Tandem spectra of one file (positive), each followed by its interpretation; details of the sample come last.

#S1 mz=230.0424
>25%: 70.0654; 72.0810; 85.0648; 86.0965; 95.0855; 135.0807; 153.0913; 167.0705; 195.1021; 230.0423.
Ion formula probably C10H9NNaO4+. This ion alone may not settle the call. Much of the strong signal is not assigned to this ion. tR 1.9 min.

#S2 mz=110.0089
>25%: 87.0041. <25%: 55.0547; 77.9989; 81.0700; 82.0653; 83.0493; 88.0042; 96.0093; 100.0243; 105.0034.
Likely magnesium adduct ion: MgC3H4NO2+. Confidence 0.94. tR 1.7 min.

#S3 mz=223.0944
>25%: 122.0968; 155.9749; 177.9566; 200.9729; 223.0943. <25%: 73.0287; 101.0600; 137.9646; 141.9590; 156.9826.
Ion formula probably C10H16NaO4+. This scan alone may not settle the call. tR 1.9 min.

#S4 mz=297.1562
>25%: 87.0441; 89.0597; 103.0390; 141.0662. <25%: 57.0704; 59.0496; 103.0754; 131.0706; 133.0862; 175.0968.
Likely magnesium adduct ion: MgC17H23NO2+. Confidence 0.78. tR 1.9 min.

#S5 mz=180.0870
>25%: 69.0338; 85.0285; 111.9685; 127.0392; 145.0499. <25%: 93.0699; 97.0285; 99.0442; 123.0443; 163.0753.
C6H14NO5+; most likely C6H10O5 as [M+NH4]+. No structure assigned. Confidence 0.83. tR 1.6 min.
Structure candidates for C6H10O5 [M+NH4]+, most likely first: 1,6-anhydro-b-glucose, OC1C2COC(O2)C(O)C1O: 0.13; 3,6-anhydro-galactose, OC1OC2COC(C1O)C2O: 0.05; 3-Deoxyglucosone, O=CC(=O)CC(O)C(O)CO: 0.04; 2,5-Anhydro-mannose, O=CC1OC(CO)C(O)C1O: 0.04; O=CC(O)C(O)C1OC1CO: 0.03; other: 0.71
Assigned peaks: m/z 69.0338 C4H5O+; m/z 85.0285 C4H5O2+ (C2H9NO3 lost); m/z 97.0285 C5H5O2+ (CH9NO3 lost); m/z 99.0442 C5H7O2+ (CH7NO3 lost); m/z 127.0392 C6H7O3+ (2 H2O + NH3 lost); m/z 145.0499 C6H9O4+ (H2O + NH3 lost)

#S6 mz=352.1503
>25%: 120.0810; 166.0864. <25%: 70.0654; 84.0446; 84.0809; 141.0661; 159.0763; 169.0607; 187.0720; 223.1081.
[M+H]+ of C16H21N3O6; a weak lead is Ala-Asp-Phe, CC(N)C(=O)NC(CC(=O)O)C(=O)NC(Cc1ccccc1)C(=O)O or something close to it. Confidence 0.62. tR 1.8 min.
Structure candidates for C16H21N3O6 [M+H]+, most likely first: Ala-Asp-Phe, CC(N)C(=O)NC(CC(=O)O)C(=O)NC(Cc1ccccc1)C(=O)O: 0.62; other: 0.38
Assigned peaks: m/z 70.0654 C4H8N+; m/z 84.0446 C4H6NO+; m/z 84.0809 C5H10N+; m/z 120.0810 C8H10N+; m/z 141.0661 C6H9N2O2+; m/z 159.0763 C6H11N2O3+; m/z 166.0864 C9H12NO2+; m/z 169.0607 C7H9N2O3+; m/z 187.0720 C7H11N2O4+; m/z 223.1081 C11H15N2O3+

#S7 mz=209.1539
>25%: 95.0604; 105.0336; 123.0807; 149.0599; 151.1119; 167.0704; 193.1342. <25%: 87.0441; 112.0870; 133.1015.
C13H21O2+; most likely C13H20O2 as [M+H]+. No structure assigned. tR 1.9 min.

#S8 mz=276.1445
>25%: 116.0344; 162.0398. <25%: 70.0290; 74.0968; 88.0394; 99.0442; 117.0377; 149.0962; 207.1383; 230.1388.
Ion formula probably C12H22NO6+. Confidence 0.69. tR 1.6 min.
Assigned peaks: m/z 70.0290 C3H4NO+; m/z 74.0968 C4H12N+; m/z 88.0394 C3H6NO2+; m/z 99.0442 C5H7O2+; m/z 116.0344 C4H6NO3+; m/z 149.0962 C10H13O+; m/z 162.0398 C5H8NO5+; m/z 230.1388 C11H20NO4+ (CH2O2 lost)

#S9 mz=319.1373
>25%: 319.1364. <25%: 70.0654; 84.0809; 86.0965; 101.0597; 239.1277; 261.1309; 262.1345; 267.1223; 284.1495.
Fragments with one fitting formula: 101.0597 C5H9O2+, 86.0965 C5H12N+, 84.0809 C5H10N+, 70.0654 C4H8N+. Possible markers: 86.0965 (leucine or isoleucine immonium), 84.0809 (lysine or pipecolate immonium), 70.0654 (proline immonium). No formula scored well. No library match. tR 1.9 min.

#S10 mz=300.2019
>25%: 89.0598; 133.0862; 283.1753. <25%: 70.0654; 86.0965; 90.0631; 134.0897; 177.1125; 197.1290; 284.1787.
[M+NH4]+ of C12H26O7; best candidate, uncertain: Hexaethylene glycol, OCCOCCOCCOCCOCCOCCO. Class: Organooxygen compounds. Confidence 0.69. tR 1.7 min.
Structure candidates for C12H26O7 [M+NH4]+, most likely first: Hexaethylene glycol, OCCOCCOCCOCCOCCOCCO: 0.69; other: 0.31
Assigned peaks: m/z 89.0598 C4H9O2+; m/z 133.0862 C6H13O3+; m/z 283.1753 C12H27O7+ (NH3 lost)

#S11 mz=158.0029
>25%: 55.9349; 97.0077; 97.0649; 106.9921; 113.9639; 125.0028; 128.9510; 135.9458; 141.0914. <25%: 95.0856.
Likely iron adduct ion: FeC5H10O2+. Confidence 0.97. tR 1.5 min.

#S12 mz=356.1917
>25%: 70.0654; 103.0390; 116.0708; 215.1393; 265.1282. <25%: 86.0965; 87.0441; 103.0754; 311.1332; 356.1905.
Neutral losses: C2H7N to 311.1332, C3H9NO2 to 265.1282. Formula candidates: C14H30NO9+ (80% of fragment height). Assuming C14H30NO9+: peaks explained: 311.1332 C12H23O9+, 265.1282 C11H21O7+, 103.0754 C5H11O2+, 103.0390 C4H7O3+, 87.0441 C4H7O2+. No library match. tR 2.0 min.

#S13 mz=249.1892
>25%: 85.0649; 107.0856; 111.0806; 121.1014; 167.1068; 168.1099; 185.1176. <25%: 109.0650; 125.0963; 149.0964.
No formula scored well. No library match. tR 1.6 min.

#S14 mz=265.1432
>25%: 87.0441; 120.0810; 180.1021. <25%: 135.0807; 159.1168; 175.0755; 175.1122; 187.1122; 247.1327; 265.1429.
Neutral losses: H2O to 247.1327. Fragments with one fitting formula: 159.1168 C12H15+, 135.0807 C9H11O+, 120.0810 C8H10N+, 87.0441 C4H7O2+. Possible markers: 120.0810 (phenylalanine immonium). No formula scored well. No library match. tR 1.7 min.

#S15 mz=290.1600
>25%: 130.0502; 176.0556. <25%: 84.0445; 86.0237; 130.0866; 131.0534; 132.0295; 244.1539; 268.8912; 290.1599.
Ion formula probably C13H24NO6+. Confidence 0.56. tR 1.7 min.
Assigned peaks: m/z 84.0445 C4H6NO+; m/z 86.0237 C3H4NO2+; m/z 130.0502 C5H8NO3+; m/z 130.0866 C6H12NO2+; m/z 132.0295 C4H6NO4+; m/z 176.0556 C6H10NO5+; m/z 244.1539 C12H22NO4+ (CH2O2 lost); m/z 290.1599 C13H24NO6+ (precursor)

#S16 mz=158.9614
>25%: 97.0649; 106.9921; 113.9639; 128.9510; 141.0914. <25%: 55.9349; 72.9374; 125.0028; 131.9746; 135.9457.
Reads as inorganic or metal-containing ion. Confidence 0.80. tR 1.6 min.

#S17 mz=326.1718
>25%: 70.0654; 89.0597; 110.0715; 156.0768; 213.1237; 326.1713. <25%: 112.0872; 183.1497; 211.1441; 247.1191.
C15H24N3O5+; most likely C15H23N3O5 as [M+H]+. No structure assigned. Confidence 0.74. tR 1.6 min.
Assigned peaks: m/z 70.0654 C4H8N+; m/z 89.0597 C4H9O2+; m/z 110.0715 C5H8N3+; m/z 112.0872 C5H10N3+; m/z 156.0768 C6H10N3O2+; m/z 183.1497 C10H19N2O+; m/z 211.1441 C11H19N2O2+; m/z 213.1237 C10H17N2O3+; m/z 326.1713 C15H24N3O5+ (precursor)

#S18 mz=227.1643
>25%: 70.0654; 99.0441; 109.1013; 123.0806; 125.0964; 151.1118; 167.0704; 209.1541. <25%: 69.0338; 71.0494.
Neutral losses: H2O to 209.1541. Fragments with one fitting formula: 151.1118 C10H15O+, 125.0964 C8H13O+, 123.0806 C8H11O+, 109.1013 C8H13+, 99.0441 C5H7O2+, 71.0494 C4H7O+, 69.0338 C4H5O+. No formula scored well. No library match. tR 1.8 min.

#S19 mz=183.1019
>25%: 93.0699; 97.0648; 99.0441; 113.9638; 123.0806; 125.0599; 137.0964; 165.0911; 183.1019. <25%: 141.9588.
C10H15O3+; most likely C10H14O3 as [M+H]+. No structure assigned. Confidence 0.85. tR 1.8 min.
Assigned peaks: m/z 93.0699 C7H9+ (C3H6O3 lost); m/z 97.0648 C6H9O+ (C4H6O2 lost); m/z 99.0441 C5H7O2+ (C5H8O lost); m/z 123.0806 C8H11O+ (C2H4O2 lost); m/z 125.0599 C7H9O2+ (C3H6O lost); m/z 137.0964 C9H13O+ (CH2O2 lost); m/z 165.0911 C10H13O2+ (H2O lost); m/z 183.1019 C10H15O3+ (precursor)

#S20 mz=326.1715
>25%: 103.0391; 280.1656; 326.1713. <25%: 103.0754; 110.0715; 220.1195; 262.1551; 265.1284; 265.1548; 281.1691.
Ion formula probably C15H24N3O5+. This scan alone may not settle the call. Confidence 0.71. tR 2.0 min.
Assigned peaks: m/z 103.0391 C4H7O3+; m/z 103.0754 C5H11O2+; m/z 110.0715 C5H8N3+; m/z 262.1551 C14H20N3O2+ (CH2O2 + H2O lost); m/z 265.1548 C14H21N2O3+ (CH3NO2 lost); m/z 280.1656 C14H22N3O3+ (CH2O2 lost); m/z 326.1713 C15H24N3O5+ (precursor)

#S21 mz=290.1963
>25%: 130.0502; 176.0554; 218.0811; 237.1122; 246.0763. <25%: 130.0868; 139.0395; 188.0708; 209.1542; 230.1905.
Ion formula probably C14H28NO5+. Confidence 0.59. tR 1.9 min.
Assigned peaks: m/z 130.0502 C5H8NO3+; m/z 130.0868 C6H12NO2+; m/z 139.0395 C7H7O3+; m/z 176.0554 C6H10NO5+; m/z 209.1542 C13H21O2+ (CH7NO3 lost)

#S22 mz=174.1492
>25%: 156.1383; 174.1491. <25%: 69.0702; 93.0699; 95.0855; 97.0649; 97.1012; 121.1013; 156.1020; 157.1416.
[M+H]+ of C9H19NO2; best candidate, uncertain: 9-aminononanoic acid, NCCCCCCCCC(=O)O. Confidence 0.67. tR 2.0 min.
Structure candidates for C9H19NO2 [M+H]+, most likely first: 9-aminononanoic acid, NCCCCCCCCC(=O)O: 0.67; other: 0.33
Assigned peaks: m/z 69.0702 C5H9+; m/z 93.0699 C7H9+ (C2H11NO2 lost); m/z 95.0855 C7H11+ (C2H9NO2 lost); m/z 97.0649 C6H9O+ (C3H11NO lost); m/z 97.1012 C7H13+ (C2H7NO2 lost); m/z 121.1013 C9H13+ (2 H2O + NH3 lost); m/z 156.1383 C9H18NO+ (H2O lost); m/z 174.1491 C9H20NO2+ (precursor)

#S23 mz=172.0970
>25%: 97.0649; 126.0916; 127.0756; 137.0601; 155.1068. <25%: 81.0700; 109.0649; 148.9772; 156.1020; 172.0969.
C8H14NO3+; most likely C8H13NO3 as [M+H]+. No structure assigned. Confidence 0.84. tR 1.6 min.
Structure candidates for C8H13NO3 [M+H]+, most likely first: 2-hexenoylglycine, CCCC=CC(=O)C(N)C(=O)O: 0.21; other: 0.79
Assigned peaks: m/z 81.0700 C6H9+ (C2H5NO3 lost); m/z 97.0649 C6H9O+ (C2H5NO2 lost); m/z 109.0649 C7H9O+ (CH5NO2 lost); m/z 126.0916 C7H12NO+ (CH2O2 lost); m/z 127.0756 C7H11O2+ (CH3NO lost); m/z 137.0601 C8H9O2+ (H2O + NH3 lost); m/z 172.0969 C8H14NO3+ (precursor)

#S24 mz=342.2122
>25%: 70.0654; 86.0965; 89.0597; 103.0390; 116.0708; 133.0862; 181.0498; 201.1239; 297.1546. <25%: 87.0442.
Ion formula probably C14H32NO8+. This scan alone may not settle the call. Confidence 0.85. tR 1.9 min.
Assigned peaks: m/z 87.0442 C4H7O2+; m/z 89.0597 C4H9O2+; m/z 103.0390 C4H7O3+; m/z 133.0862 C6H13O3+; m/z 181.0498 C9H9O4+; m/z 297.1546 C12H25O8+ (C2H7N lost)

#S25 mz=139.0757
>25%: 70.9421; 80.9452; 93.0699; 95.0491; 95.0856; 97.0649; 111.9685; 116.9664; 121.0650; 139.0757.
Composition C8H11O2+; not identified further. This scan alone may not settle the call. tR 1.9 min.

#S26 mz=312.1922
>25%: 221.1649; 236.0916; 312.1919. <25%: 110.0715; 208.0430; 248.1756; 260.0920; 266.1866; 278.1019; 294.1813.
C15H26N3O4+; most likely C15H25N3O4 as [M+H]+. No structure assigned. Confidence 0.86. tR 1.8 min.
Assigned peaks: m/z 110.0715 C5H8N3+; m/z 221.1649 C13H21N2O+ (C2H5NO3 lost); m/z 248.1756 C14H22N3O+ (CH2O2 + H2O lost); m/z 266.1866 C14H24N3O2+ (CH2O2 lost); m/z 294.1813 C15H24N3O3+ (H2O lost); m/z 312.1919 C15H26N3O4+ (precursor)

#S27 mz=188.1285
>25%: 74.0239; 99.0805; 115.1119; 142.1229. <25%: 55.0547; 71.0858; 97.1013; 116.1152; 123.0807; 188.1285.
Likely 2-amino-4-oxononanoic acid, CCCCCC(=O)CC(N)C(=O)O (C9H17NO3, [M+H]+). Class: Carboxylic acids and derivatives. Confidence 0.70. tR 1.7 min.
Structure candidates for C9H17NO3 [M+H]+, most likely first: 2-amino-4-oxononanoic acid, CCCCCC(=O)CC(N)C(=O)O: 0.70; other: 0.30
Assigned peaks: m/z 55.0547 C4H7+; m/z 71.0858 C5H11+ (*CCCCC); m/z 74.0239 C2H4NO2+; m/z 97.1013 C7H13+ (C2H5NO3 lost); m/z 99.0805 C6H11O+ (*C(=O)CCCCC); m/z 115.1119 C7H15O+ (*CC(=O)CCCCC); m/z 123.0807 C8H11O+ (CH7NO2 lost); m/z 142.1229 C8H16NO+ (CH2O2 lost); m/z 188.1285 C9H18NO3+ (precursor)

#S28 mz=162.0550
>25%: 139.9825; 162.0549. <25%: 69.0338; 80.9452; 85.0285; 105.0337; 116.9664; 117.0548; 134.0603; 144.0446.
C9H8NO2+; most likely C9H7NO2 as [M+H]+. No structure assigned. tR 1.9 min.

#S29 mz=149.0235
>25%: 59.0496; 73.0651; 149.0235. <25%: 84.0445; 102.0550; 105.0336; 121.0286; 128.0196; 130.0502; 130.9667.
Composition C8H5O3+; not identified further. This scan alone may not settle the call. tR 1.8 min.

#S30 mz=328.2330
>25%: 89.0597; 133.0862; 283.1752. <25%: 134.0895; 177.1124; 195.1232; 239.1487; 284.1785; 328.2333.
[M+NH4]+ of C14H30O7; best candidate, uncertain: CCOCCOCCOCCOCCOCCOCCO. Class: Organooxygen compounds. Confidence 0.62. tR 1.8 min.
Structure candidates for C14H30O7 [M+NH4]+, most likely first: CCOCCOCCOCCOCCOCCOCCO: 0.62; other: 0.38
Assigned peaks: m/z 89.0597 C4H9O2+; m/z 133.0862 C6H13O3+; m/z 177.1124 C8H17O4+; m/z 283.1752 C12H27O7+ (C2H7N lost); m/z 328.2333 C14H34NO7+ (precursor)

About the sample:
Organism: Homo sapiens
MS platform: Q Exactive
Study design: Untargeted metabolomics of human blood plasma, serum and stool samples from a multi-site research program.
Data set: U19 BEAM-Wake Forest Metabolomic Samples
Tags: Serum, Plasma, Fecal
